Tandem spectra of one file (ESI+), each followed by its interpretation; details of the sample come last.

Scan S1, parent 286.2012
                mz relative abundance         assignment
          139.0751                100         C8H11O2+
          167.0697                 51
          245.1281                 32
          120.0804                 24          C8H10N+
          138.0912                 20         C8H12NO+
          111.0805                 12          C7H11O+
           93.0702                 10            C7H9+
           70.0659                  8           C4H8N+
          185.0824                  7
          139.9550                  4
          110.0626                  4
           62.0860                  4
           53.9574                  3
Interpretation: Tentative composition C15H28NO4+. It comes off at 54.3 min.

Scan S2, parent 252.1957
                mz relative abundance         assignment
          211.1436                100
          235.1685                 99 C15H23O2+ (loss of NH3)
          234.1848                 94 C15H24NO+ (loss of H2O)
          252.1945                 70 C15H26NO2+ (precursor)
           86.0969                 63          C5H12N+
          189.1634                 48 C14H21+ (loss of CH5NO2)
          113.0962                 43          C7H13O+
          206.1899                 41 C14H24N+ (loss of CH2O2)
          133.1008                 31          C10H13+
           95.0860                 29           C7H11+
          217.1579                 28 C15H21O+ (loss of H2O + NH3)
           85.1017                 26           C6H13+
          207.1737                 24 C14H23O+ (loss of CH3NO)
          123.0803                 16          C8H11O+
Interpretation: The ion is C15H26NO2+. It comes off at 54.3 min.

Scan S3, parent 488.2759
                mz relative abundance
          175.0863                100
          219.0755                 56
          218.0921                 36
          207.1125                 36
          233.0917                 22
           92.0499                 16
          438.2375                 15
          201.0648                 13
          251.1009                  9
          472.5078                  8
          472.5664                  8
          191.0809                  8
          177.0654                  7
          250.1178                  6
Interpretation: Fragments with one fitting formula: 92.0499 C6H6N+. Candidate ion formulas, none certain: C22H44NNaO7P+ (84% of fragment height). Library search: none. It comes off at 54.3 min.

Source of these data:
Organism or sample type: Streptomyces coelicolor
MS platform: Diones UltiMate 3000
Preparation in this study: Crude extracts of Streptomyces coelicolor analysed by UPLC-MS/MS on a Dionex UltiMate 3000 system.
Title: Streptomyces data August 2019
